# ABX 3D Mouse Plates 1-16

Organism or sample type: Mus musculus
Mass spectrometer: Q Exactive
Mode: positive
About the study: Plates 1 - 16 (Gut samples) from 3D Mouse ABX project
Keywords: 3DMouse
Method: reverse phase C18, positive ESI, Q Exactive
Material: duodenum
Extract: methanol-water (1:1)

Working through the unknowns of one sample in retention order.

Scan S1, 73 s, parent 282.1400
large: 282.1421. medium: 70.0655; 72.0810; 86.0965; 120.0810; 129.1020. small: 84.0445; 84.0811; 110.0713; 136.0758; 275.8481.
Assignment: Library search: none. No formula scored well. By mass alone: 110.0713 C5H8N3+, 72.0810 C4H10N+, 70.0655 C4H8N+.

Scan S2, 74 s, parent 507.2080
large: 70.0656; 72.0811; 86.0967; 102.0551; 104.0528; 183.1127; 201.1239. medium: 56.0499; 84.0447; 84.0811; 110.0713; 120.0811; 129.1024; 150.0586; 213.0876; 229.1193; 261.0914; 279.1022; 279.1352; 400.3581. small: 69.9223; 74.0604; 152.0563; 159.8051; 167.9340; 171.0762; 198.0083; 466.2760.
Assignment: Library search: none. No formula scored well. By mass alone: 171.0762 C7H11N2O3+, 120.0811 C8H10N+, 110.0713 C5H8N3+, 102.0551 C4H8NO2+, 86.0967 C5H12N+, 84.0811 C5H10N+, 84.0447 C4H6NO+, 74.0604 C3H8NO+, 72.0811 C4H10N+, 70.0656 C4H8N+, 56.0499 C3H6N+.

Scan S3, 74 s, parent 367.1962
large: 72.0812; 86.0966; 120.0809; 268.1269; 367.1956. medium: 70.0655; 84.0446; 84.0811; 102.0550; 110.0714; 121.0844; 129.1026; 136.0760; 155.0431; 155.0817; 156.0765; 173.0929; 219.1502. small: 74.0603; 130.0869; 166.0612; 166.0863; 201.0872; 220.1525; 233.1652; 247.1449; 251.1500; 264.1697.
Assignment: Ion C15H28N4NaO5+, likely [M+Na]+ of C15H28N4O5; structure open. Confidence 0.77.
Assigned peaks: m/z 367.1956 C15H28N4NaO5+ precursor | m/z 268.1269 C10H19N3NaO4+ loss of C5H9NO | m/z 251.1500 C12H19N4O2+ | m/z 247.1449 C14H19N2O2+ | m/z 219.1502 C13H19N2O+ | m/z 201.0872 C8H13N2O4+ | m/z 173.0929 C7H13N2O3+ | m/z 166.0863 C9H12NO2+ | m/z 156.0765 C6H10N3O2+ | m/z 155.0817 C7H11N2O2+ | m/z 155.0431 C4H8N2NaO3+ | m/z 136.0760 C8H10NO+ | m/z 120.0809 C8H10N+ | m/z 110.0714 C5H8N3+ | m/z 102.0550 C4H8NO2+ | m/z 86.0966 C5H12N+ | m/z 84.0811 C5H10N+ | m/z 84.0446 C4H6NO+ | m/z 72.0812 C4H10N+ | m/z 70.0655 C4H8N+

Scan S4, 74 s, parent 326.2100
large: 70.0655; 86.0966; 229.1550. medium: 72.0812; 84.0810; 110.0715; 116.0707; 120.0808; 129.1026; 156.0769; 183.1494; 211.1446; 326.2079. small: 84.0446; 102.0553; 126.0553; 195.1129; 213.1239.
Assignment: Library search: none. No formula scored well. By mass alone: 120.0808 C8H10N+, 116.0707 C5H10NO2+, 110.0715 C5H8N3+, 86.0966 C5H12N+, 84.0810 C5H10N+, 84.0446 C4H6NO+, 72.0812 C4H10N+, 70.0655 C4H8N+.

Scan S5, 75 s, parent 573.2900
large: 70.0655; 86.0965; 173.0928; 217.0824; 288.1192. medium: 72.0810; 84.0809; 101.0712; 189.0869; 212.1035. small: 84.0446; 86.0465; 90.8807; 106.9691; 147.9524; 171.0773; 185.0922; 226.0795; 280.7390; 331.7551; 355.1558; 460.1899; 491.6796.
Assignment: Tentative composition C24H41N6O10+. Confidence 0.62.
Assigned peaks: m/z 288.1192 C11H18N3O6+ | m/z 217.0824 C8H13N2O5+ | m/z 212.1035 C9H14N3O3+ | m/z 189.0869 C7H13N2O4+ | m/z 185.0922 C8H13N2O3+ | m/z 173.0928 C7H13N2O3+ | m/z 171.0773 C7H11N2O3+ | m/z 101.0712 C4H9N2O+ | m/z 86.0965 C5H12N+ | m/z 84.0809 C5H10N+ | m/z 84.0446 C4H6NO+ | m/z 72.0810 C4H10N+ | m/z 70.0655 C4H8N+

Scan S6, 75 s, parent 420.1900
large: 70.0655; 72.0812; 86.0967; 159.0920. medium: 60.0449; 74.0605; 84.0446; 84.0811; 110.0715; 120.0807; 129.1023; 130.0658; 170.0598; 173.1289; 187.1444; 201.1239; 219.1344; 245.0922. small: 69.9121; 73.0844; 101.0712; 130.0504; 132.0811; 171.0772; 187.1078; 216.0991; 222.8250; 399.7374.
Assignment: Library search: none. No formula scored well. By mass alone: 173.1289 C8H17N2O2+, 159.0920 C10H11N2+, 132.0811 C9H10N+, 130.0658 C9H8N+, 130.0504 C5H8NO3+, 120.0807 C8H10N+, 110.0715 C5H8N3+, 101.0712 C4H9N2O+, 86.0967 C5H12N+, 84.0811 C5H10N+, 84.0446 C4H6NO+, 74.0605 C3H8NO+, 72.0812 C4H10N+, 70.0655 C4H8N+, 60.0449 C2H6NO+.

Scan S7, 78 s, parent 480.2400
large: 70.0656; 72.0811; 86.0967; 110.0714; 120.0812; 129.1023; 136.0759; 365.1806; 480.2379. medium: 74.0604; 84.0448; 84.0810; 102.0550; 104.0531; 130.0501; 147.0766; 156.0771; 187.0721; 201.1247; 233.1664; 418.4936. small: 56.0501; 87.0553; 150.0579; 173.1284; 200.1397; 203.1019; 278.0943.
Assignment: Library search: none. No formula scored well. By mass alone: 156.0771 C6H10N3O2+, 147.0766 C5H11N2O3+, 136.0759 C8H10NO+, 130.0501 C5H8NO3+, 120.0812 C8H10N+, 110.0714 C5H8N3+, 102.0550 C4H8NO2+, 87.0553 C3H7N2O+, 86.0967 C5H12N+, 84.0810 C5H10N+, 84.0448 C4H6NO+, 74.0604 C3H8NO+, 72.0811 C4H10N+, 70.0656 C4H8N+, 56.0501 C3H6N+.

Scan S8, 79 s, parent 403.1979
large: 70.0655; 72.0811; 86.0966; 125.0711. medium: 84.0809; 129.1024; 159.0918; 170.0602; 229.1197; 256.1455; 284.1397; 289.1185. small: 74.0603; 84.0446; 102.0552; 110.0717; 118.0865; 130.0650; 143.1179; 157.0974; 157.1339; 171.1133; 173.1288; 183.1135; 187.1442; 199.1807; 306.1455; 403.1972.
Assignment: Likely CC(O)C(NC(=O)C(Cc1c[nH]c2ccccc12)NC(=O)C1CCCN1)C(=O)O or a close isomer (C20H26N4O5, [M+H]+). Class: Carboxylic acids and derivatives. Confidence 0.74.
Assigned peaks: m/z 403.1972 C20H27N4O5+ precursor | m/z 306.1455 C15H20N3O4+ loss of C5H7NO | m/z 289.1185 C15H17N2O4+ | m/z 284.1397 C16H18N3O2+ | m/z 256.1455 C15H18N3O+ | m/z 187.1442 C9H19N2O2+ | m/z 183.1135 C9H15N2O2+ | m/z 173.1288 C8H17N2O2+ | m/z 171.1133 C8H15N2O2+ | m/z 170.0602 C11H8NO+ | m/z 159.0918 C10H11N2+ | m/z 157.1339 C8H17N2O+ | m/z 157.0974 C7H13N2O2+ | m/z 143.1179 C7H15N2O+ | m/z 130.0650 C9H8N+ | m/z 125.0711 C6H9N2O+ | m/z 118.0865 C5H12NO2+ | m/z 110.0717 C5H8N3+ | m/z 102.0552 C4H8NO2+ | m/z 86.0966 C5H12N+ | m/z 84.0809 C5H10N+ | m/z 84.0446 C4H6NO+ | m/z 74.0603 C3H8NO+ | m/z 72.0811 C4H10N+ | m/z 70.0655 C4H8N+
Ranked candidates for C20H26N4O5 [M+H]+: CC(O)C(NC(=O)C(Cc1c[nH]c2ccccc12)NC(=O)C1CCCN1)C(=O)O: 74% | none of these: 26%

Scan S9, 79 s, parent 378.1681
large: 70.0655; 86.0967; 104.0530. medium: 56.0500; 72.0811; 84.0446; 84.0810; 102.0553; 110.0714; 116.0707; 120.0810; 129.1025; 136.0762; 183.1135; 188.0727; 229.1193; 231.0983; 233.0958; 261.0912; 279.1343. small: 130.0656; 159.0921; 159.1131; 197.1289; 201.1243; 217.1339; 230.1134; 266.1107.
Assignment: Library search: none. No formula scored well. By mass alone: 159.0921 C10H11N2+, 136.0762 C8H10NO+, 120.0810 C8H10N+, 116.0707 C5H10NO2+, 110.0714 C5H8N3+, 102.0553 C4H8NO2+, 86.0967 C5H12N+, 84.0810 C5H10N+, 84.0446 C4H6NO+, 72.0811 C4H10N+, 70.0655 C4H8N+, 56.0500 C3H6N+.

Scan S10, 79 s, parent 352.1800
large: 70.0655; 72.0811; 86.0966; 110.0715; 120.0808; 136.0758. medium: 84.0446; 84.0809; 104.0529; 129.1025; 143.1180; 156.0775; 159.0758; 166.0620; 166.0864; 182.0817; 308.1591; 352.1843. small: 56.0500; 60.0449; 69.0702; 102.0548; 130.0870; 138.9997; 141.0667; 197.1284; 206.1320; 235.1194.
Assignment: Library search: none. Ranked ion formulas (unconfirmed): C16H26N5O2S+ (93% of fragment height). By mass alone: 143.1180 C7H15N2O+, 136.0758 C8H10NO+, 130.0870 C6H12NO2+, 120.0808 C8H10N+, 110.0715 C5H8N3+, 102.0548 C4H8NO2+, 86.0966 C5H12N+, 84.0809 C5H10N+, 84.0446 C4H6NO+, 72.0811 C4H10N+, 70.0655 C4H8N+, 69.0702 C5H9+, 60.0449 C2H6NO+, 56.0500 C3H6N+.

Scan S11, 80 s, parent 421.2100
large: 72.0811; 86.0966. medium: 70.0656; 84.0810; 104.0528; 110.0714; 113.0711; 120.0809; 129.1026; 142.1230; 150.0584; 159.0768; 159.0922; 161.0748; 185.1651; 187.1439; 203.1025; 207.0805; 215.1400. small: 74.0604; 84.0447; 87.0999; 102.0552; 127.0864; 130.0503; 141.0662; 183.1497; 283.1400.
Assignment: Tentative composition C17H33N4O6S+. Confidence 0.71.
Assigned peaks: m/z 215.1400 C10H19N2O3+ | m/z 203.1025 C8H15N2O4+ | m/z 187.1439 C9H19N2O2+ | m/z 185.1651 C10H21N2O+ | m/z 183.1497 C10H19N2O+ | m/z 161.0748 C6H13N2OS+ | m/z 159.0922 C10H11N2+ | m/z 159.0768 C6H11N2O3+ | m/z 150.0584 C5H12NO2S+ | m/z 142.1230 C8H16NO+ | m/z 130.0503 C5H8NO3+ | m/z 120.0809 C8H10N+ | m/z 113.0711 C5H9N2O+ | m/z 110.0714 C5H8N3+ | m/z 104.0528 C4H10NS+ | m/z 102.0552 C4H8NO2+ | m/z 86.0966 C5H12N+ | m/z 84.0810 C5H10N+ | m/z 84.0447 C4H6NO+ | m/z 74.0604 C3H8NO+ | m/z 72.0811 C4H10N+ | m/z 70.0656 C4H8N+

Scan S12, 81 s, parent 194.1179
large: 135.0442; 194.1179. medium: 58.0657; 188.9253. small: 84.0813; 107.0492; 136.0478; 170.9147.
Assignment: Tentatively (4-carboxyphenyl)methyl-trimethylazanium, C[N+](C)(C)Cc1ccc(C(=O)O)cc1 (C11H16NO2, [M]+). Confidence 0.57.
Assigned peaks: m/z 194.1179 C11H16NO2+ precursor | m/z 135.0442 C8H7O2+ loss of C3H9N | m/z 58.0657 C3H8N+
Ranked candidates for C11H16NO2 [M]+: (4-carboxyphenyl)methyl-trimethylazanium, C[N+](C)(C)Cc1ccc(C(=O)O)cc1: 57% | (3-carboxyphenyl)methyl-trimethylazanium, C[N+](C)(C)Cc1cccc(C(=O)O)c1: 6% | none of these: 37%

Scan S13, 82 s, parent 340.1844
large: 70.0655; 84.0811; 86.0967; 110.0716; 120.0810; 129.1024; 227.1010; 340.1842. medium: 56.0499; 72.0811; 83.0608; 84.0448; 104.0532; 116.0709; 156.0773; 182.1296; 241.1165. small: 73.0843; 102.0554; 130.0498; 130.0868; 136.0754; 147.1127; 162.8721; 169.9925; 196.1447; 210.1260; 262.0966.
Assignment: Ion C14H27N3NaO5+, likely [M+Na]+ of C14H27N3O5; structure open. Confidence 0.74.
Assigned peaks: m/z 340.1842 C14H27N3NaO5+ precursor | m/z 241.1165 C9H18N2NaO4+ loss of C5H9NO | m/z 227.1010 C8H16N2NaO4+ | m/z 196.1447 C10H18N3O+ | m/z 182.1296 C9H16N3O+ | m/z 156.0773 C6H10N3O2+ | m/z 147.1127 C6H15N2O2+ | m/z 136.0754 C8H10NO+ | m/z 130.0868 C6H12NO2+ | m/z 130.0498 C5H8NO3+ | m/z 120.0810 C8H10N+ | m/z 116.0709 C5H10NO2+ | m/z 110.0716 C5H8N3+ | m/z 102.0554 C4H8NO2+ | m/z 86.0967 C5H12N+ | m/z 84.0811 C5H10N+ | m/z 84.0448 C4H6NO+ | m/z 83.0608 C4H7N2+ | m/z 72.0811 C4H10N+ | m/z 70.0655 C4H8N+ | m/z 56.0499 C3H6N+

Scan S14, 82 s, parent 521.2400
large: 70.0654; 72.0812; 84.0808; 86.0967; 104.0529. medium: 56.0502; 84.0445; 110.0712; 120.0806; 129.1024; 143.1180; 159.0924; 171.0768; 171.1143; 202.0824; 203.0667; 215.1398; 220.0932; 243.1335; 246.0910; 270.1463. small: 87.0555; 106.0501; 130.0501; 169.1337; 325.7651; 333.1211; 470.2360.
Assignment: Ion C20H37N6O8S+, likely [M+H]+ of C20H36N6O8S; structure open. A better scan would help confirm this. Confidence 0.88.
Assigned peaks: m/z 243.1335 C11H19N2O4+ | m/z 220.0932 C7H14N3O5+ | m/z 215.1398 C10H19N2O3+ | m/z 203.0667 C7H11N2O5+ | m/z 202.0824 C7H12N3O4+ | m/z 171.0768 C7H11N2O3+ | m/z 169.1337 C9H17N2O+ | m/z 159.0924 C10H11N2+ | m/z 143.1180 C7H15N2O+ | m/z 130.0501 C5H8NO3+ | m/z 120.0806 C8H10N+ | m/z 110.0712 C5H8N3+ | m/z 106.0501 C3H8NO3+ | m/z 104.0529 C4H10NS+ | m/z 87.0555 C3H7N2O+ | m/z 86.0967 C5H12N+ | m/z 84.0808 C5H10N+ | m/z 84.0445 C4H6NO+ | m/z 72.0812 C4H10N+ | m/z 70.0654 C4H8N+ | m/z 56.0502 C3H6N+

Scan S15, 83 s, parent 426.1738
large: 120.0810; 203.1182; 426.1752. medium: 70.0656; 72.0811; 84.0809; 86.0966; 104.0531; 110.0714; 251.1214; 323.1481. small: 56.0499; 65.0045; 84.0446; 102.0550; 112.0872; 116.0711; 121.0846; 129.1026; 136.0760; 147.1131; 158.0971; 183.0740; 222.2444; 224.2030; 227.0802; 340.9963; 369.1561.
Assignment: Ion C19H25N5NaO5+, likely [M+Na]+ of C19H25N5O5; structure open. Class: Polypeptides. A better scan would help confirm this. Confidence 0.84.
Assigned peaks: m/z 426.1752 C19H25N5NaO5+ precursor | m/z 369.1561 C19H21N4O4+ loss of H4NNaO | m/z 323.1481 C16H20N4NaO2+ | m/z 227.0802 C11H12N2NaO2+ | m/z 203.1182 C12H15N2O+ | m/z 183.0740 C6H12N2NaO3+ | m/z 158.0971 C11H12N+ | m/z 147.1131 C6H15N2O2+ | m/z 136.0760 C8H10NO+ | m/z 120.0810 C8H10N+ | m/z 116.0711 C5H10NO2+ | m/z 112.0872 C5H10N3+ | m/z 110.0714 C5H8N3+ | m/z 102.0550 C4H8NO2+ | m/z 86.0966 C5H12N+ | m/z 84.0809 C5H10N+ | m/z 84.0446 C4H6NO+ | m/z 72.0811 C4H10N+ | m/z 70.0656 C4H8N+ | m/z 56.0499 C3H6N+
Ranked candidates for C19H25N5O5 [M+Na]+: CC(N)C(=O)NC(C)C(=O)NC(Cc1c[nH]c2ccccc12)C(=O)NCC(=O)O (in silico): 17% | none of these: 83%

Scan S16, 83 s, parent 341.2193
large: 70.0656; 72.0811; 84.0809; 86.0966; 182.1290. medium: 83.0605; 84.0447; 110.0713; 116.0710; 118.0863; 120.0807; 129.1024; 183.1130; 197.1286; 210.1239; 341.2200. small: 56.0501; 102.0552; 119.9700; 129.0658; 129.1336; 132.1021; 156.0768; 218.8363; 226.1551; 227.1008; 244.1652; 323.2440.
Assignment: Tentative composition C16H29N4O4+. Another ion of the same compound would help confirm this. Confidence 0.87.
Assigned peaks: m/z 341.2200 C16H29N4O4+ precursor | m/z 244.1652 C11H22N3O3+ loss of C5H7NO | m/z 226.1551 C11H20N3O2+ | m/z 210.1239 C10H16N3O2+ | m/z 197.1286 C10H17N2O2+ | m/z 183.1130 C9H15N2O2+ | m/z 182.1290 C9H16N3O+ | m/z 156.0768 C6H10N3O2+ | m/z 132.1021 C6H14NO2+ | m/z 129.0658 C5H9N2O2+ | m/z 120.0807 C8H10N+ | m/z 118.0863 C5H12NO2+ | m/z 116.0710 C5H10NO2+ | m/z 110.0713 C5H8N3+ | m/z 102.0552 C4H8NO2+ | m/z 86.0966 C5H12N+ | m/z 84.0809 C5H10N+ | m/z 84.0447 C4H6NO+ | m/z 83.0605 C4H7N2+ | m/z 72.0811 C4H10N+ | m/z 70.0656 C4H8N+

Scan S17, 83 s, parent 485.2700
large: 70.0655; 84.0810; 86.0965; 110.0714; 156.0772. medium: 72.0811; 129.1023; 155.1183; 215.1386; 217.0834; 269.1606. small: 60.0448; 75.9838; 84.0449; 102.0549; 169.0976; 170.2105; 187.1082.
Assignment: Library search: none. No formula scored well. By mass alone: 169.0976 C8H13N2O2+, 156.0772 C6H10N3O2+, 155.1183 C8H15N2O+, 110.0714 C5H8N3+, 102.0549 C4H8NO2+, 86.0965 C5H12N+, 84.0810 C5H10N+, 84.0449 C4H6NO+, 72.0811 C4H10N+, 70.0655 C4H8N+, 60.0448 C2H6NO+.

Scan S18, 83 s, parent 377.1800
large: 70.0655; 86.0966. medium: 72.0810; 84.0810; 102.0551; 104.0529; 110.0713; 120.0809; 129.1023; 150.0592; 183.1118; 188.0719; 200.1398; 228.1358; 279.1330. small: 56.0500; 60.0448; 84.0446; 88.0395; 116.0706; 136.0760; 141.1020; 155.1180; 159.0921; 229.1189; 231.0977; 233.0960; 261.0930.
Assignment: Tentative composition C16H26N4NaO5+. Another ion of the same compound would help confirm this. Confidence 0.59.
Assigned peaks: m/z 279.1330 C12H20N2NaO4+ loss of C4H6N2O | m/z 231.0977 C9H15N2O5+ | m/z 229.1189 C10H17N2O4+ | m/z 228.1358 C13H19NNaO+ | m/z 200.1398 C9H18N3O2+ | m/z 188.0719 C11H10NO2+ | m/z 159.0921 C10H11N2+ | m/z 155.1180 C8H15N2O+ | m/z 141.1020 C7H13N2O+ | m/z 136.0760 C8H10NO+ | m/z 120.0809 C8H10N+ | m/z 116.0706 C5H10NO2+ | m/z 110.0713 C5H8N3+ | m/z 102.0551 C4H8NO2+ | m/z 88.0395 C3H6NO2+ | m/z 86.0966 C5H12N+ | m/z 84.0810 C5H10N+ | m/z 84.0446 C4H6NO+ | m/z 72.0810 C4H10N+ | m/z 70.0655 C4H8N+ | m/z 60.0448 C2H6NO+ | m/z 56.0500 C3H6N+

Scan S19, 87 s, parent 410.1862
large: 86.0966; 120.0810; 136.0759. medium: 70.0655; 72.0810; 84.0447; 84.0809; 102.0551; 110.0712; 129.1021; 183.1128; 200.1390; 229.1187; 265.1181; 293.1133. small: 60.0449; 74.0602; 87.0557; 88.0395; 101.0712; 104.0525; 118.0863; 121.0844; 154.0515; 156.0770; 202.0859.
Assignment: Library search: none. Ranked ion formulas (unconfirmed): C18H28N5O4S+ (100% of fragment height). By mass alone: 136.0759 C8H10NO+, 120.0810 C8H10N+, 118.0863 C5H12NO2+, 110.0712 C5H8N3+, 102.0551 C4H8NO2+, 86.0966 C5H12N+, 84.0809 C5H10N+, 84.0447 C4H6NO+, 72.0810 C4H10N+, 70.0655 C4H8N+.
